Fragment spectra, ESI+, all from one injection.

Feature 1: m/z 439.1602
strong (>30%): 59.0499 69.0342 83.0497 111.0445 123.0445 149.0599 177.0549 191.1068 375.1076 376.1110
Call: Low-mass fragments fit 123.0445 C7H7O2+, 111.0445 C6H7O2+, 83.0497 C5H7O+. Formula: undetermined. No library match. RT 96 s.

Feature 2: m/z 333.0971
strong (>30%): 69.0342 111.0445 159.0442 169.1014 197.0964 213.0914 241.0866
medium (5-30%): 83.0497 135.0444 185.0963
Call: Low-mass fragments fit 169.1014 C13H13+, 111.0445 C6H7O2+, 83.0497 C5H7O+. Formula: undetermined. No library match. RT 96 s.

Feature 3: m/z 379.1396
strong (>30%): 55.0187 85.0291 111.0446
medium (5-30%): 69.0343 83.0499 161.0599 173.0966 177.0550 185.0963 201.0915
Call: Low-mass fragments fit 111.0446 C6H7O2+. Formula: undetermined. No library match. RT 97 s.

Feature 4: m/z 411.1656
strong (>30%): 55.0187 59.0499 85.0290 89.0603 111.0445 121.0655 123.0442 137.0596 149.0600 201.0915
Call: Low-mass fragments fit 123.0442 C7H7O2+, 121.0655 C8H9O+, 111.0445 C6H7O2+, 89.0603 C4H9O2+, 85.0290 C4H5O2+. Often a marker: 89.0603 (polyethylene glycol unit); isomers are possible. Formula: undetermined. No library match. RT 97 s.

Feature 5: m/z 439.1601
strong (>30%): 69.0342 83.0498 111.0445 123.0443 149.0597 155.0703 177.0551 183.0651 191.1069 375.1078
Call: Low-mass fragments fit 155.0703 C8H11O3+, 123.0443 C7H7O2+, 111.0445 C6H7O2+. Formula: undetermined. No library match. RT 98 s.

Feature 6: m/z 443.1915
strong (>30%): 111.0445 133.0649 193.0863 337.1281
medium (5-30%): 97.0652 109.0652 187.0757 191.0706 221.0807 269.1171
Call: Low-mass fragments fit 111.0445 C6H7O2+, 109.0652 C7H9O+, 97.0652 C6H9O+. Formula: undetermined. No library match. RT 98 s.

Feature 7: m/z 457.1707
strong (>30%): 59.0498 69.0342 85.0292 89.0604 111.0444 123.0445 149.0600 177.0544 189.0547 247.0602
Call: Low-mass fragments fit 123.0445 C7H7O2+, 111.0444 C6H7O2+. Formula: undetermined. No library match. RT 98 s.

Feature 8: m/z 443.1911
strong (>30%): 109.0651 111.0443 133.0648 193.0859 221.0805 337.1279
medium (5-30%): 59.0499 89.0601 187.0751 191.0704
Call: Low-mass fragments fit 111.0443 C6H7O2+, 109.0651 C7H9O+, 89.0601 C4H9O2+. Often a marker: 89.0601 (polyethylene glycol unit); isomers are possible. Formula: undetermined. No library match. RT 99 s.

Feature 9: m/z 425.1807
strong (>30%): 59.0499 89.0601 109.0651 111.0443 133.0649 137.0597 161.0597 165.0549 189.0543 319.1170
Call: Low-mass fragments fit 111.0443 C6H7O2+, 109.0651 C7H9O+, 89.0601 C4H9O2+. Often a marker: 89.0601 (polyethylene glycol unit); isomers are possible. Formula: undetermined. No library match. RT 99 s.

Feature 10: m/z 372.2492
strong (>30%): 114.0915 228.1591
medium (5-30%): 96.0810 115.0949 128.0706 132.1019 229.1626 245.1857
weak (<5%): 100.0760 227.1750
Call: Low-mass fragments fit 132.1019 C6H14NO2+, 128.0706 C6H10NO2+, 114.0915 C6H12NO+, 96.0810 C6H10N+. Formula: undetermined. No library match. RT 99 s.

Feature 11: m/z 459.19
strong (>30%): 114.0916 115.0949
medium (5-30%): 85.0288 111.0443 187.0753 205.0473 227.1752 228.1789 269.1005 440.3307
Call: Low-mass fragments fit 114.0916 C6H12NO+, 111.0443 C6H7O2+, 85.0288 C4H5O2+. Formula: undetermined. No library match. RT 100 s.

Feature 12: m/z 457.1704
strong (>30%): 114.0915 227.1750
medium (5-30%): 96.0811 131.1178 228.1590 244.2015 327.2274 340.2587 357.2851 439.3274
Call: Low-mass fragments fit 131.1178 C6H15N2O+, 114.0915 C6H12NO+, 96.0811 C6H10N+. Formula: undetermined. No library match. RT 102 s.

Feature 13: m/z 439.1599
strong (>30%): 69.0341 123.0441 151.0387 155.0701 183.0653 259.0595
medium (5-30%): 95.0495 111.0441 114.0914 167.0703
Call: Low-mass fragments fit 123.0441 C7H7O2+, 114.0914 C6H12NO+, 111.0441 C6H7O2+, 95.0495 C6H7O+, 69.0341 C4H5O+. Formula: undetermined. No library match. RT 102 s.

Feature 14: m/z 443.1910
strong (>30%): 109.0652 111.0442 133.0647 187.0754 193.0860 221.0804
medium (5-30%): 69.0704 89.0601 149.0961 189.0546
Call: Low-mass fragments fit 149.0961 C10H13O+, 133.0647 C9H9O+, 111.0442 C6H7O2+, 109.0652 C7H9O+, 89.0601 C4H9O2+, 69.0704 C5H9+. Often a marker: 89.0601 (polyethylene glycol unit); isomers are possible. Formula: undetermined. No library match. RT 102 s.

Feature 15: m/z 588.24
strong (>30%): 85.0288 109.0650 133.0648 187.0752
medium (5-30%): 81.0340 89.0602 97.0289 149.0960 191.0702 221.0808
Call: Low-mass fragments fit 149.0960 C10H13O+, 133.0648 C9H9O+, 109.0650 C7H9O+, 97.0289 C5H5O2+, 89.0602 C4H9O2+, 85.0288 C4H5O2+, 81.0340 C5H5O+. Often a marker: 89.0602 (polyethylene glycol unit); isomers are possible. Formula: undetermined. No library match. RT 102 s.

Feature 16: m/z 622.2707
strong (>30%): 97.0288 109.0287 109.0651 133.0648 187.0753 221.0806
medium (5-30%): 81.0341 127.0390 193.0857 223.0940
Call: Low-mass fragments fit 127.0390 C6H7O3+, 109.0651 C7H9O+, 109.0287 C6H5O2+, 97.0288 C5H5O2+. Formula: undetermined. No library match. RT 103 s.

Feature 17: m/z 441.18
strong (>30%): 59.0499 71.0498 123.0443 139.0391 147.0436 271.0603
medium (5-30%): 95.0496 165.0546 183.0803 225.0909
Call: Low-mass fragments fit 139.0391 C7H7O3+, 123.0443 C7H7O2+, 95.0496 C6H7O+. Formula: undetermined. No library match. RT 103 s.

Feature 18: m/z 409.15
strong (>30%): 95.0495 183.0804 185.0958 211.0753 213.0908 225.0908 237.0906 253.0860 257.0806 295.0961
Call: Low-mass fragments fit 95.0495 C6H7O+. Formula: undetermined. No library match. RT 103 s.

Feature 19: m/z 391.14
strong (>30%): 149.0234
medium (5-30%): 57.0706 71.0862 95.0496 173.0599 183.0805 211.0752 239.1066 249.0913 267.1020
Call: Low-mass fragments fit 95.0496 C6H7O+. Formula: undetermined. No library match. RT 104 s.

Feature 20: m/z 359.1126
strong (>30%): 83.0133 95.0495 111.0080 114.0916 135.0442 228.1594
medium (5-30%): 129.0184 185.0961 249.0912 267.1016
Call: Low-mass fragments fit 129.0184 C5H5O4+, 114.0916 C6H12NO+, 111.0080 C5H3O3+, 95.0495 C6H7O+, 83.0133 C4H3O2+. Formula: undetermined. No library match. RT 104 s.

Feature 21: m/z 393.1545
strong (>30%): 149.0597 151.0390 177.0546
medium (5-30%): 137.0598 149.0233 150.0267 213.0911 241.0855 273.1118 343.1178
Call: Low-mass fragments fit 151.0390 C8H7O3+, 149.0233 C8H5O3+, 137.0598 C8H9O2+. Often a marker: 149.0233 (phthalate); isomers are possible. Formula: undetermined. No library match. RT 105 s.

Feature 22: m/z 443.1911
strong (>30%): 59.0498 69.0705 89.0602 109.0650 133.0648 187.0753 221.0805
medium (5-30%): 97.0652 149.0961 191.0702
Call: Low-mass fragments fit 149.0961 C10H13O+, 109.0650 C7H9O+, 97.0652 C6H9O+, 89.0602 C4H9O2+, 69.0705 C5H9+. Often a marker: 89.0602 (polyethylene glycol unit); isomers are possible. Formula: undetermined. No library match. RT 105 s.

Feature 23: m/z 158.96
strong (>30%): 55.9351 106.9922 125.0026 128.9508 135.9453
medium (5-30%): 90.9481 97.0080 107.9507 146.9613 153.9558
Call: Likely inorganic or metal-containing ion. RT 105 s.

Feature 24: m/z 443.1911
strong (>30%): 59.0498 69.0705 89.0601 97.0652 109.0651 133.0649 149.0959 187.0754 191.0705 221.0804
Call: Low-mass fragments fit 149.0959 C10H13O+, 109.0651 C7H9O+, 97.0652 C6H9O+, 89.0601 C4H9O2+. Often a marker: 89.0601 (polyethylene glycol unit); isomers are possible. Formula: undetermined. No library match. RT 105 s.

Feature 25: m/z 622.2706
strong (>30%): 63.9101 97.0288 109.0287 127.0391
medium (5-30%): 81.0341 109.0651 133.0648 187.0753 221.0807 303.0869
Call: Low-mass fragments fit 127.0391 C6H7O3+, 109.0651 C7H9O+, 109.0287 C6H5O2+, 97.0288 C5H5O2+, 81.0341 C5H5O+. Formula: undetermined. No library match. RT 106 s.

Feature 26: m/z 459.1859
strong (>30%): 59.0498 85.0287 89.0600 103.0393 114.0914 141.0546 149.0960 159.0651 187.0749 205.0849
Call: Low-mass fragments fit 149.0960 C10H13O+, 141.0546 C7H9O3+, 114.0914 C6H12NO+, 103.0393 C4H7O3+, 89.0600 C4H9O2+, 85.0287 C4H5O2+. Often a marker: 89.0600 (polyethylene glycol unit); isomers are possible. Formula: undetermined. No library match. RT 106 s.

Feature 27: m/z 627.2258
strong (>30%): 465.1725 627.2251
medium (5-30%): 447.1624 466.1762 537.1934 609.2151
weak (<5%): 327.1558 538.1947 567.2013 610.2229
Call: Formula: undetermined. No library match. RT 106 s.

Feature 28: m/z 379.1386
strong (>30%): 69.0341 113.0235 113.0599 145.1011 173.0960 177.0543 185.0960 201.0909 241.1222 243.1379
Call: Low-mass fragments fit 173.0960 C12H13O+, 145.1011 C11H13+, 113.0599 C6H9O2+, 113.0235 C5H5O3+, 69.0341 C4H5O+. Formula: undetermined. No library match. RT 107 s.

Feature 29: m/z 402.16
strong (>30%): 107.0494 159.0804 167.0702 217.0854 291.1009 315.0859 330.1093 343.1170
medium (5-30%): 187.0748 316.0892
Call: Reads as calcium adduct ion (CaC14H34O8S+). RT 107 s.

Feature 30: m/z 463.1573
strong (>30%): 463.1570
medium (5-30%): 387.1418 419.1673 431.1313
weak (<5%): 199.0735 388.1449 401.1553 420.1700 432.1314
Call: Formula: undetermined. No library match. RT 107 s.

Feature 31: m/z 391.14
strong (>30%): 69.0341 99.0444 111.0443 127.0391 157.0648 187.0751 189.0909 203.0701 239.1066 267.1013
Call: Low-mass fragments fit 157.0648 C11H9O+, 127.0391 C6H7O3+, 111.0443 C6H7O2+, 99.0444 C5H7O2+. Formula: undetermined. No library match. RT 107 s.

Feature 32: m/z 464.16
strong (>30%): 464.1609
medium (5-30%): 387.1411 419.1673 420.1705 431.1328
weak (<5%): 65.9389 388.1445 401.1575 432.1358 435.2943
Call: Best ion formula, uncertain: C21H28NaO10+. What was isolated is the M+1 isotope of that ion. RT 108 s.

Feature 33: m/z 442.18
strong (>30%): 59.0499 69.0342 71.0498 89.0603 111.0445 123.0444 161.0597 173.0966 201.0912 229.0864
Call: Low-mass fragments fit 123.0444 C7H7O2+, 111.0445 C6H7O2+, 89.0603 C4H9O2+. Often a marker: 89.0603 (polyethylene glycol unit); isomers are possible. Formula: undetermined. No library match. RT 108 s.

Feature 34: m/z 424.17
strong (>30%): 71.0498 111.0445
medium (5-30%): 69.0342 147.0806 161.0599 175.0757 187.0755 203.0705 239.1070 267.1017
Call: Low-mass fragments fit 111.0445 C6H7O2+. Formula: undetermined. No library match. RT 108 s.

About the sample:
Sample origin: Euphorbiaceae
Acquired on: Q-Exactive Plus
Preparation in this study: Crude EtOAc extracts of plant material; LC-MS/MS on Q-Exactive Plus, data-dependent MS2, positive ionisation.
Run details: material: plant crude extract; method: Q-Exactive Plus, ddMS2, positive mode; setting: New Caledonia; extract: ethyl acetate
Study: New Caledonian Euphorbiaceae part2
